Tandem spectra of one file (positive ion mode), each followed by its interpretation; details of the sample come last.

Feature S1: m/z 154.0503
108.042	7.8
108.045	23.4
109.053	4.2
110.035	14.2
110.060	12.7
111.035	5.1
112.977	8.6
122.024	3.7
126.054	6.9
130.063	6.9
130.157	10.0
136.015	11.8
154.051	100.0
Ion formula probably C7H8NO3+. RT = 1.7 min Collision energy 15.
Possible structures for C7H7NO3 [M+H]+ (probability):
5-hydroxy-6-methylpyridine-3-carboxylic acid, Cc1ncc(C(=O)O)cc1O: 0.10
3-amino-5-hydroxybenzoic acid, Nc1cc(O)cc(C(=O)O)c1: 0.05
1-methyl-3aH-pyrano[3,2-d][1,3]oxazol-2-one, CN1C(=O)OC2OC=CC=C21: 0.04
none of these: 0.81
Annotated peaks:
m/z 154.051 C7H8NO3+ precursor
m/z 122.024 C6H4NO2+ loss of CH4O
m/z 110.060 C6H8NO+ loss of CO2
m/z 108.045 C6H6NO+ loss of CH2O2

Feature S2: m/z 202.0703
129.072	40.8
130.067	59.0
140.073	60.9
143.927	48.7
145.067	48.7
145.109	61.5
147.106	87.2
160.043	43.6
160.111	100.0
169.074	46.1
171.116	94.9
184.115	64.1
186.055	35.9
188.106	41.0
Ion formula probably C7H9N5NaO+. This ion alone may not settle the call. Some main peaks are unassigned, so the spectrum may be mixed. RT = 1.8 min Collision energy 15.

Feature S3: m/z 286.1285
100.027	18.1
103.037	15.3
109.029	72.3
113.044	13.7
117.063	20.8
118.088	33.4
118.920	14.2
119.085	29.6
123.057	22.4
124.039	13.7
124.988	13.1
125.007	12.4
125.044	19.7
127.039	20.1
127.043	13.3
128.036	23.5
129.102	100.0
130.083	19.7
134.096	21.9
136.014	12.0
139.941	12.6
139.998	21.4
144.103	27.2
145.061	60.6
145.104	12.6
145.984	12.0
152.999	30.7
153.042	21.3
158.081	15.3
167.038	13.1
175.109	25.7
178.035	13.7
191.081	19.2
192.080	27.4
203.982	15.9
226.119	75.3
Ion formula probably C13H20NO6+. A better scan would help confirm this. RT = 1.8 min Collision energy 15.

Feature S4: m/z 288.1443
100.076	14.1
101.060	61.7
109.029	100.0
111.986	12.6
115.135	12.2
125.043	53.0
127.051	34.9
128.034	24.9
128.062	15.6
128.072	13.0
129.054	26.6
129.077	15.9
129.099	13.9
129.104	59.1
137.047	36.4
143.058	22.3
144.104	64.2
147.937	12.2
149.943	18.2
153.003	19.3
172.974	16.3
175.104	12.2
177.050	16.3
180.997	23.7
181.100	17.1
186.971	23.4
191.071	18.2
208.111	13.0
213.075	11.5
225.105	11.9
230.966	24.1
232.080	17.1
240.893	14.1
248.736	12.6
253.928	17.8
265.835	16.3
By mass alone: 128.072 C6H10NO2+, 128.034 C5H6NO3+. No confident formula. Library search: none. RT = 1.8 min Collision energy 15.

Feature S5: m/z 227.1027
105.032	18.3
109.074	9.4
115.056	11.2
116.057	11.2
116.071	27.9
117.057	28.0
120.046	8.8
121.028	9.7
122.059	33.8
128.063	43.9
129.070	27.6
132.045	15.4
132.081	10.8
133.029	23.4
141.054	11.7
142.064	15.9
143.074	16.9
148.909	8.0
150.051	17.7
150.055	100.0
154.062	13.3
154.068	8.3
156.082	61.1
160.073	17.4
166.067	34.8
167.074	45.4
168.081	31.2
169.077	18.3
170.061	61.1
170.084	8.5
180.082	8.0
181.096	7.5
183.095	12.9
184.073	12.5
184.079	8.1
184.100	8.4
Ion formula probably C10H15N2O4+. This ion alone may not settle the call. Some main peaks are unassigned, so the spectrum may be mixed. RT = 1.8 min Collision energy 15.

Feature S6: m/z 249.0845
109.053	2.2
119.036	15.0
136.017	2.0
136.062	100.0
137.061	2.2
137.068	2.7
Ion formula probably C10H14N2NaO4+. RT = 1.8 min Collision energy 15.
Possible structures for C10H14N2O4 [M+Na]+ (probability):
Proxibarbal, C=CCC1(CC(C)O)C(=O)NC(=O)NC1=O: 0.18
none of these: 0.82

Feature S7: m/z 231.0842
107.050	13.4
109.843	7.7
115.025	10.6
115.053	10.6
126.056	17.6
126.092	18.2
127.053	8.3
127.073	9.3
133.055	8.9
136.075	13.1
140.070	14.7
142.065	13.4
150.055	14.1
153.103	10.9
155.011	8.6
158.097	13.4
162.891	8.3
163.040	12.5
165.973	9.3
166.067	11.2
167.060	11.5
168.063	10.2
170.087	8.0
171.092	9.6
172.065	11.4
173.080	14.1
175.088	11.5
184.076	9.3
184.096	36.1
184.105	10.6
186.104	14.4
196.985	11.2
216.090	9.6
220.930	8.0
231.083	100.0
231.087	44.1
By mass alone: 158.097 C11H12N+. No confident formula. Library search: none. RT = 1.9 min Collision energy 15.

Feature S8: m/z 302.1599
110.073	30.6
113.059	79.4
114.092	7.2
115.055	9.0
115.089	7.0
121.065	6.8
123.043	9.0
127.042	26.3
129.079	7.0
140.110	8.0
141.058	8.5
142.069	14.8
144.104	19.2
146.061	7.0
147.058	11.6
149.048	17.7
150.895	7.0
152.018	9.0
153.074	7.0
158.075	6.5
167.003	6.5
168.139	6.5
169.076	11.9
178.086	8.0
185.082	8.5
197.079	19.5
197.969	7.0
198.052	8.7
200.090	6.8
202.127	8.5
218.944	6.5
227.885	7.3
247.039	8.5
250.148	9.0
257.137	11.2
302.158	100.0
Ion formula probably C14H24NO6+. A better scan would help confirm this. RT = 1.9 min Collision energy 15.
Annotated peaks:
m/z 302.158 C14H24NO6+ precursor
m/z 257.137 C13H21O5+ loss of CH3NO
m/z 200.090 C9H14NO4+
m/z 197.079 C10H13O4+
m/z 185.082 C9H13O4+
m/z 168.139 C10H18NO+
m/z 152.018 C3H6NO6+
m/z 146.061 C9H8NO+
m/z 123.043 C7H7O2+
m/z 121.065 C8H9O+
m/z 115.055 C9H7+
m/z 114.092 C6H12NO+
m/z 113.059 C6H9O2+

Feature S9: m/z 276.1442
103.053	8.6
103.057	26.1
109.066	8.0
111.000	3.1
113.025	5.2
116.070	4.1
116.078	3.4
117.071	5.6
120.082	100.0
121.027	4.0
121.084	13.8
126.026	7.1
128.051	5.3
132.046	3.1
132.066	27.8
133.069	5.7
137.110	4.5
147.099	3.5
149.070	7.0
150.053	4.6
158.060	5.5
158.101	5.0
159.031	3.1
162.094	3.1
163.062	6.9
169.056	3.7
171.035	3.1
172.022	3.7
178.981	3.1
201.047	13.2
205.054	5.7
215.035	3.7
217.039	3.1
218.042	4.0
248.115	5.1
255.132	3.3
Ion formula probably C12H22NO6+. The call may need more than this one scan. RT = 1.9 min Collision energy 15.
Annotated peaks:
m/z 248.115 C10H18NO6+ loss of C2H4
m/z 163.062 C6H11O5+
m/z 158.060 C10H8NO+
m/z 132.066 C5H10NO3+
m/z 128.051 C9H6N+
m/z 120.082 C8H10N+
m/z 117.071 C9H9+
m/z 116.070 C5H10NO2+
m/z 103.053 C8H7+

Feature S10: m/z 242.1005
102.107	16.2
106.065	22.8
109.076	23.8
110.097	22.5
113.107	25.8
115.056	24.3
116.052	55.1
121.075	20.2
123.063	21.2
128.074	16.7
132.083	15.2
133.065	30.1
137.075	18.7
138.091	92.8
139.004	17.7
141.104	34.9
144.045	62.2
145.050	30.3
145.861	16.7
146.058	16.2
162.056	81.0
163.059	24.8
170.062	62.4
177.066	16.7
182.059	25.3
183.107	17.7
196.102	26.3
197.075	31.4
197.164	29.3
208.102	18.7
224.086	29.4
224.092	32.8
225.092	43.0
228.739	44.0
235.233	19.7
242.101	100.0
Ion formula probably C9H17NNaO5+. This ion alone may not settle the call. Some main peaks are unassigned, so the spectrum may be mixed. RT = 1.9 min Collision energy 15.

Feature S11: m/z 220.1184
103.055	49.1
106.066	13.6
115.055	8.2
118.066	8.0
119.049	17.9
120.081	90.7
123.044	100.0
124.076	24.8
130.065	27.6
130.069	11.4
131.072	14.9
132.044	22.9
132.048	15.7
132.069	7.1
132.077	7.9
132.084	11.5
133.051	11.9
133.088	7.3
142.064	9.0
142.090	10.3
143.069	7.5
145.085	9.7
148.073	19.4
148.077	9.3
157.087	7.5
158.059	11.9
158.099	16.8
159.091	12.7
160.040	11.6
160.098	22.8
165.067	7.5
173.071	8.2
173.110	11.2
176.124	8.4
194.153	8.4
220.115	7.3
Likely pantothenic acid, CC(C)(CO)C(O)C(=O)NCCC(=O)O (C9H17NO5, [M+H]+). A better scan would help confirm this. RT = 1.9 min Collision energy 15.
Possible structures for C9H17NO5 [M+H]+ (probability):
pantothenic acid, CC(C)(CO)C(O)C(=O)NCCC(=O)O: 0.75
3-[(2,4-dihydroxy-4-methylpentanoyl)amino]propanoic acid, CC(C)(O)CC(O)C(=O)NCCC(=O)O: 0.03
none of these: 0.22
Annotated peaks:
m/z 160.098 C7H14NO3+ (piece *CNC(=O)C(O)C(C)(C)CO)
m/z 157.087 C8H13O3+ loss of CH5NO2
m/z 148.077 C9H10NO+ loss of H8O4
m/z 145.085 C7H13O3+ loss of C2H5NO2
m/z 132.044 C8H6NO+ loss of CH12O4
m/z 131.072 C6H11O3+ (piece *C(=O)C(O)C(C)(C)CO)
m/z 130.065 C9H8N+ loss of H10O5
m/z 124.076 C7H10NO+ loss of C2H8O4
m/z 123.044 C7H7O2+ loss of C2H11NO3
m/z 120.081 C8H10N+
m/z 119.049 C8H7O+
m/z 118.066 C8H8N+
m/z 106.066 C7H8N+
m/z 103.055 C8H7+

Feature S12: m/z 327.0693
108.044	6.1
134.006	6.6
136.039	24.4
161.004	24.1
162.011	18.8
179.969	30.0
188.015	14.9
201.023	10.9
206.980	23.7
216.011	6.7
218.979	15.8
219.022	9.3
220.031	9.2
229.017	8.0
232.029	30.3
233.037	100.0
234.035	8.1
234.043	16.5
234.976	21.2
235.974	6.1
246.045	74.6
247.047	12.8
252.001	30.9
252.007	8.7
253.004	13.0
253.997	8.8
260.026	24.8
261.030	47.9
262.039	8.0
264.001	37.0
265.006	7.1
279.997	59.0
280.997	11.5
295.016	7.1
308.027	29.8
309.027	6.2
Probably not a sample metabolite as such: calcium adduct ion, CaC12H19N2O4S+. RT = 2.0 min Collision energy 15.

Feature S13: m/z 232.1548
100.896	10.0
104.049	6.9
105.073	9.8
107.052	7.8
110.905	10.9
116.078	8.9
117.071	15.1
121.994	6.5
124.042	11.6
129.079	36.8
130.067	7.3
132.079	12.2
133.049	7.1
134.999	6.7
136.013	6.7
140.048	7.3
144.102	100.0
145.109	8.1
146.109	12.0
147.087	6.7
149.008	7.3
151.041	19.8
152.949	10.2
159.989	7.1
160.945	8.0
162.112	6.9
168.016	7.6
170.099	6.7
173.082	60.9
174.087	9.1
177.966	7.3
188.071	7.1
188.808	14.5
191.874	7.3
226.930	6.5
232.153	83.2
Ion formula probably C11H22NO4+. RT = 2.0 min Collision energy 15.
Annotated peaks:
m/z 232.153 C11H22NO4+ precursor
m/z 173.082 C8H13O4+ loss of C3H9N
m/z 162.112 C7H16NO3+ loss of C4H6O
m/z 144.102 C7H14NO2+ loss of C4H8O2
m/z 133.049 C5H9O4+ loss of C6H13N
m/z 117.071 C9H9+
m/z 104.049 C7H6N+

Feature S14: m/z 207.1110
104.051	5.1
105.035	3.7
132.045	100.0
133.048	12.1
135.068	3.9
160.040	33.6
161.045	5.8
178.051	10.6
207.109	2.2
Tentative formulas, best first: C11H15N2O2+ (score 0.28, explains 40%). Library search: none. RT = 2.0 min Collision energy 15.

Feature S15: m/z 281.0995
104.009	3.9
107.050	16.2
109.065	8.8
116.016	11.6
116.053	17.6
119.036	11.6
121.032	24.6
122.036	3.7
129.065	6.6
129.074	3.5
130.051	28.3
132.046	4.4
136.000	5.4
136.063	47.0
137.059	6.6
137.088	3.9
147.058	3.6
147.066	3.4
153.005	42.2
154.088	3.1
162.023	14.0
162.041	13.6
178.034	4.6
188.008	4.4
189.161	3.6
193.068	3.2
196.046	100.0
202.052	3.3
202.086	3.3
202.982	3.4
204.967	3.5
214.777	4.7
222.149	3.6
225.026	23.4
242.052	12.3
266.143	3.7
Likely formula C10H12N6O4 ([M+H]+, ion C10H13N6O4+). A better scan would help confirm this. RT = 2.0 min Collision energy 15.
Possible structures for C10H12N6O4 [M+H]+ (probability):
3-hydroxy-2-(7H-purin-6-ylcarbamoylamino)butanoic acid, CC(O)C(NC(=O)Nc1ncnc2nc[nH]c12)C(=O)O: 0.15
none of these: 0.85
Annotated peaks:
m/z 196.046 C6H6N5O3+ loss of C4H7NO
m/z 162.041 C6H4N5O+
m/z 153.005 C4HN4O3+
m/z 136.063 C5H6N5+
m/z 130.051 C5H8NO3+
m/z 119.036 C5H3N4+

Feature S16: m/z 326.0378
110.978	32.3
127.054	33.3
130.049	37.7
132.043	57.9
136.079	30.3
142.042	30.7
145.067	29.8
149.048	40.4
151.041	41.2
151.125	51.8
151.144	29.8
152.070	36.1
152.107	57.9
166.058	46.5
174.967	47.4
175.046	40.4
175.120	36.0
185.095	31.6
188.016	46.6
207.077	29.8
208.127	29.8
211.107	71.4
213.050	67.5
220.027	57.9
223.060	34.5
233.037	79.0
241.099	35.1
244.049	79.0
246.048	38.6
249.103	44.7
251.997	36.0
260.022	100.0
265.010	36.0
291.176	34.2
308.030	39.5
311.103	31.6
Tentatively Urothion, CSc1c(C(O)CO)sc2nc3nc(N)[nH]c(=O)c3nc12 (C11H11N5O3S2, [M+H]+). RT = 2.0 min Collision energy 15.

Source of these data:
Instrument: Waters SYNAPT G2-S
